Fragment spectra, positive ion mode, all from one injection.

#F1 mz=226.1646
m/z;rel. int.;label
89.0602;50;C4H9O2+
100.1125;100;
103.0757;99;C5H11O2+
113.9652;10;
133.0860;29;
147.1017;14;C7H15O3+ loss of C2H9NO2
203.9410;10;
209.1415;58;
209.1677;33;
210.1457;9;
Assignment: Ion formula C9H24NO5+; adduct and structure open. A better scan would help confirm this. RT 1.3 min.

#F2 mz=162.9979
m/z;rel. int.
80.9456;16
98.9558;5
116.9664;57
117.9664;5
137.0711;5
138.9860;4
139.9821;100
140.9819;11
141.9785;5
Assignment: Reads as inorganic or metal-containing ion. RT 1.3 min.

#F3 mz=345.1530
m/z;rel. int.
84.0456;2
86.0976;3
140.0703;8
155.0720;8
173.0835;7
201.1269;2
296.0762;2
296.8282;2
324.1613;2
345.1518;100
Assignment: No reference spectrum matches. No confident formula. Fragments with one fitting formula: 86.0976 C5H12N+, 84.0456 C4H6NO+. RT 1.3 min.

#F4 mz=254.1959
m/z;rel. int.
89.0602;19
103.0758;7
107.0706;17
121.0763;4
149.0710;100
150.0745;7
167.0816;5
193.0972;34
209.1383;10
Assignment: Best ion formula, uncertain: C11H28NO5+. A better scan would help confirm this. Much of the strong signal is not assigned to this ion. RT 1.3 min.

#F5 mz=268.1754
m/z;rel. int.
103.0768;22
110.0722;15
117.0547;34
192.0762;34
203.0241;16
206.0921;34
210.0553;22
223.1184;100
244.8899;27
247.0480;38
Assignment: Ion formula C11H26NO6+; adduct and structure open. A better scan would help confirm this. RT 1.3 min.

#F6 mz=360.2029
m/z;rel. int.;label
84.0820;10;
102.0917;100;C5H12NO+
103.0957;4;
123.1170;22;C9H15+
140.0698;17;
360.2013;41;C17H30NO7+ precursor
Assignment: Likely formula C17H29NO7 ([M+H]+, ion C17H30NO7+). A better scan would help confirm this. RT 1.3 min.
Possible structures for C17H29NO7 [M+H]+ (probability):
- CC1(C)CC(OC(=O)CC(CC(=O)O)C(=O)O)CC(C)(C)N1CCO (in silico): 0.11
- none of these: 0.89

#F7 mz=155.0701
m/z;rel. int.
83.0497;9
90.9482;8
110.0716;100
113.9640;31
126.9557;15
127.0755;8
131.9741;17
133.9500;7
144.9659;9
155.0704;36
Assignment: Best ion formula, uncertain: C8H11O3+. A better scan would help confirm this. RT 1.3 min.

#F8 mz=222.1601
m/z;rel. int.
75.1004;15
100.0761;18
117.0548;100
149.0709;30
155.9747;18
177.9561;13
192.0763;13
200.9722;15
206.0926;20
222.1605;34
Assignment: Likely formula C12H19N3O ([M+H]+, ion C12H20N3O+). Much of the strong signal is not assigned to this ion. RT 1.4 min.

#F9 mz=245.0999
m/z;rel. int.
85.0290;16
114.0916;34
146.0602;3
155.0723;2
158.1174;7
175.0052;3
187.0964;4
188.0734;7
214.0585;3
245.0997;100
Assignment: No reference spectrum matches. No confident formula. RT 1.4 min.

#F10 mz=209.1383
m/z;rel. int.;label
89.0602;62;C4H9O2+
103.0757;100;C5H11O2+
104.0803;6;
133.0860;21;
147.1015;5;C7H15O3+ loss of C2H6O2
149.0729;8;
191.0844;9;
192.0801;11;
203.9382;13;
209.1394;6;C9H21O5+ precursor
Assignment: Likely COCCOCCOCCOCCO (C9H20O5, [M+H]+). Likely class: Organooxygen compounds. RT 1.4 min.
Possible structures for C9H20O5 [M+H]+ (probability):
- COCCOCCOCCOCCO: 0.74
- none of these: 0.26

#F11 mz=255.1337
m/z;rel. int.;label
89.0602;18;C4H9O2+
107.0718;17;
121.0763;4;C7H9N2+
149.0709;100;C8H9N2O+
150.0746;10;
167.0814;4;C8H11N2O2+ loss of C4H8O2
193.0971;34;C10H13N2O2+ loss of C2H6O2
194.1005;5;
Assignment: [M+H]+ of C12H18N2O4; a weak lead is Cc1ccc(NC(=O)OCCOCCO)cc1N or something close to it. Likely class: Benzene and substituted derivatives. RT 1.4 min.
Possible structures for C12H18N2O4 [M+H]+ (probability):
- Cc1ccc(NC(=O)OCCOCCO)cc1N: 0.39
- Cc1ccc(N)cc1NC(=O)OCCOCCO: 0.21
- Cc1c(N)cccc1NC(=O)OCCOCCO: 0.15
- none of these: 0.25

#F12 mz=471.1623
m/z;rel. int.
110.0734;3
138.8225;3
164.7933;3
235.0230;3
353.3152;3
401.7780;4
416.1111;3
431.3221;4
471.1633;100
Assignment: Ion formula C20H32KO10+; adduct and structure open. This ion alone may not settle the call. RT 1.4 min.

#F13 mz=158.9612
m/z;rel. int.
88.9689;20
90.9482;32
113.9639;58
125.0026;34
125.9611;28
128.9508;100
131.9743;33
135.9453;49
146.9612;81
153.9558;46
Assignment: Reads as inorganic or metal-containing ion. RT 1.4 min.

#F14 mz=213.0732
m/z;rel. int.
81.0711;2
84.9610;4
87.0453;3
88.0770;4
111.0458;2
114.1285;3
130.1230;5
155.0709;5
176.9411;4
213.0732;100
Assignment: Best ion formula, uncertain: C8H14NaO5+. A better scan would help confirm this. RT 1.4 min.

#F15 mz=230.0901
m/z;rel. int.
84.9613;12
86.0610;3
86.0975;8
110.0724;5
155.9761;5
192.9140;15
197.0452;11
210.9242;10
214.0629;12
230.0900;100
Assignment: Ion formula C10H13N3NaO2+; adduct and structure open. This ion alone may not settle the call. RT 1.5 min.

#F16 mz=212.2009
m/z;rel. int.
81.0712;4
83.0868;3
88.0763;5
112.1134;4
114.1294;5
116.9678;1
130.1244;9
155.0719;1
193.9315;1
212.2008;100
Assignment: Ion formula C13H26NO+; adduct and structure open. A better scan would help confirm this. RT 1.5 min.

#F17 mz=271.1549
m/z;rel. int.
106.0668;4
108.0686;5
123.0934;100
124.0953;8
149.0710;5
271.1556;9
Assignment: Best ion formula, uncertain: C15H19N4O+. A better scan would help confirm this. Much of the strong signal is not assigned to this ion. RT 1.5 min.

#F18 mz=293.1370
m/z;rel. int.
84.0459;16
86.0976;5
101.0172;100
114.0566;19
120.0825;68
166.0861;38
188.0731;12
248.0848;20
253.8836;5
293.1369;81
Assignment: Best ion formula, uncertain: C15H18N4NaO+. This ion alone may not settle the call. Much of the strong signal is not assigned to this ion. RT 1.6 min.

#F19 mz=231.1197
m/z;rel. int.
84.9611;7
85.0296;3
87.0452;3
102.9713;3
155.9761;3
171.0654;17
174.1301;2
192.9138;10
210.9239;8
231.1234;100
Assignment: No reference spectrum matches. No confident formula. RT 1.6 min.

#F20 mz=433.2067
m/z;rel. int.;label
83.0497;7;C5H7O+
111.0443;15;C6H7O2+
127.0754;5;C7H11O2+
129.0547;5;C6H9O3+
155.0702;100;
156.0735;10;
173.0808;22;
217.1069;15;C10H17O5+
389.1802;8;C18H29O9+ loss of C2H4O
433.2066;34;C20H33O10+ precursor
Assignment: [M+H]+ of C20H32O10; best candidate, uncertain: 1,4,7,14,17,20-hexaoxacyclohexacosane-8,13,21,26-tetrone, O=C1CCCCC(=O)OCCOCCOC(=O)CCCCC(=O)OCCOCCO1. Likely class: Carboxylic acids and derivatives. RT 1.6 min.
Possible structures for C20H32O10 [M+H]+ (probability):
- 1,4,7,14,17,20-hexaoxacyclohexacosane-8,13,21,26-tetrone, O=C1CCCCC(=O)OCCOCCOC(=O)CCCCC(=O)OCCOCCO1: 0.67
- none of these: 0.33

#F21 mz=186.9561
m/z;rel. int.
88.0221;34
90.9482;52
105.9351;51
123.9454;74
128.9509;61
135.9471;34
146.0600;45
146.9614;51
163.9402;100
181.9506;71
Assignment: Reads as inorganic or metal-containing ion. RT 1.6 min.

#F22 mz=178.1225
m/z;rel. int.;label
91.0547;14;C7H7+ loss of C4H9NO
105.0338;90;C7H5O+ loss of C4H11N
119.0493;47;C8H7O+ loss of C3H9N
137.0707;6;
149.0709;8;
155.9745;6;
161.0709;14;
163.0500;5;
174.9850;10;
178.1225;100;C11H16NO+ precursor
Assignment: Best ion formula, uncertain: C11H16NO+. RT 1.6 min.

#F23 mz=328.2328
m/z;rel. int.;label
84.0449;7;
86.0970;12;
87.0456;6;
89.0602;90;C4H9O2+
101.0724;6;
133.0860;63;
177.1121;23;C8H17O4+
283.1749;100;C12H27O7+ loss of C2H7N
284.1788;20;
328.2332;6;C14H34NO7+ precursor
Assignment: [M+NH4]+ of C14H30O7; best candidate, uncertain: CCOCCOCCOCCOCCOCCOCCO. RT 1.6 min.
Possible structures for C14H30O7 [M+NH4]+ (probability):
- CCOCCOCCOCCOCCOCCOCCO: 0.61
- none of these: 0.39

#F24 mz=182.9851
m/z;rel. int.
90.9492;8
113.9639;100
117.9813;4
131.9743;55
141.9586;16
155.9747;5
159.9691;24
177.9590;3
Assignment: Reads as inorganic or metal-containing ion. RT 1.6 min.

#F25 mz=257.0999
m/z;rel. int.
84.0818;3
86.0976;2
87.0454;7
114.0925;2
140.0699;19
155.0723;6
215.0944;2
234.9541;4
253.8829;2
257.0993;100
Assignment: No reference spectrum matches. No confident formula. Fragments with one fitting formula: 84.0818 C5H10N+. RT 1.6 min.

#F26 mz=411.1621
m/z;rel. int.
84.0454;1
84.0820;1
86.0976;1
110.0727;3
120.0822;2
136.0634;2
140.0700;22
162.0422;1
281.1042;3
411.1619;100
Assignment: Ion formula C18H28NaO9+; adduct and structure open. This ion alone may not settle the call. RT 1.6 min.

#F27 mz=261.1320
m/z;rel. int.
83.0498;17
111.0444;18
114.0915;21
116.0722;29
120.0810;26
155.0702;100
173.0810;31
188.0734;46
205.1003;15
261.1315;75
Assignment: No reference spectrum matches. No confident formula. Fragments with one fitting formula: 120.0810 C8H10N+, 83.0498 C5H7O+. RT 1.6 min.

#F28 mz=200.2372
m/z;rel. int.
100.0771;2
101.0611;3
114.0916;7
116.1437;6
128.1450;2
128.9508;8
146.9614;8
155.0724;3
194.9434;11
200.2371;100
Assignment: Best ion formula, uncertain: C13H30N+. A better scan would help confirm this. RT 1.7 min.

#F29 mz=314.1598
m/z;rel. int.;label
102.0917;31;C5H12NO+
106.0654;5;C7H8N+
108.0685;4;
123.0918;100;C7H11N2+
123.1165;7;C9H15+
124.0953;8;
149.0709;27;C8H9N2O+
166.0974;7;C8H12N3O+
271.1549;3;
314.1606;4;C16H20N5O2+ precursor
Assignment: Best ion formula, uncertain: C16H20N5O2+. This ion alone may not settle the call. RT 1.7 min.

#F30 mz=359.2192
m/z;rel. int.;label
123.0918;100;C7H11N2+
124.0953;9;
129.1024;8;C6H13N2O+
149.0729;20;
166.0998;10;C10H14O2+•
167.1202;8;
211.1112;8;
271.1556;9;C15H19N4O+ loss of C3H8N2O
314.1608;29;C16H20N5O2+ loss of C2H7N
315.1695;7;
Assignment: Best ion formula, uncertain: C18H27N6O2+. RT 1.7 min.

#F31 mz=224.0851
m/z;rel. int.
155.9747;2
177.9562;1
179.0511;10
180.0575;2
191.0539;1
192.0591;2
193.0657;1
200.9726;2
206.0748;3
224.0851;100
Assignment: Likely calcium adduct ion: CaC8H21O2Cl+. RT 1.7 min.

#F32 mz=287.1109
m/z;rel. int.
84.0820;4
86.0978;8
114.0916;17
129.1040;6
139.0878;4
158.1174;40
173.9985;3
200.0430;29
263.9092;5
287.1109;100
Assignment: Best ion formula, uncertain: C12H16N4NaO3+. This ion alone may not settle the call. RT 1.7 min.

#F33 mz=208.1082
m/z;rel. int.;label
89.0602;5;
103.0758;11;C5H11O2+
117.0563;11;
149.0709;100;C8H9N2O+ loss of C2H5NO
150.0747;10;
165.0658;16;C8H9N2O2+ loss of C2H5N
184.9699;6;
185.9278;5;
192.0766;7;C9H10N3O2+ loss of CH4
203.9383;19;
Assignment: Likely formula C10H13N3O2 ([M+H]+, ion C10H14N3O2+). RT 1.7 min.

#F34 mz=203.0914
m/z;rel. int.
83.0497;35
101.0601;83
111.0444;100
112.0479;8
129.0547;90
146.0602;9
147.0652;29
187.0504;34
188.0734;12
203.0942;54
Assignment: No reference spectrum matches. Formula candidates: C9H15O5+, score 0.95. The first would be C9H14O5 as [M+H]+. If C9H15O5+: fragment formulas: 147.0652 C6H11O4+, 129.0547 C6H9O3+, 111.0444 C6H7O2+, 101.0601 C5H9O2+, 83.0497 C5H7O+. RT 1.7 min.

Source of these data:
Sample origin: Homo sapiens
Instrument: Q Exactive
Study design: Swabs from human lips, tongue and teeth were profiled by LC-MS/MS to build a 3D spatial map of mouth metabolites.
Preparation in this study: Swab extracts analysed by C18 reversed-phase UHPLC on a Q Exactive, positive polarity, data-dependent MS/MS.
Method: C18 RP-UHPLC, Q Exactive, positive mode
Material: mouth swab
Project: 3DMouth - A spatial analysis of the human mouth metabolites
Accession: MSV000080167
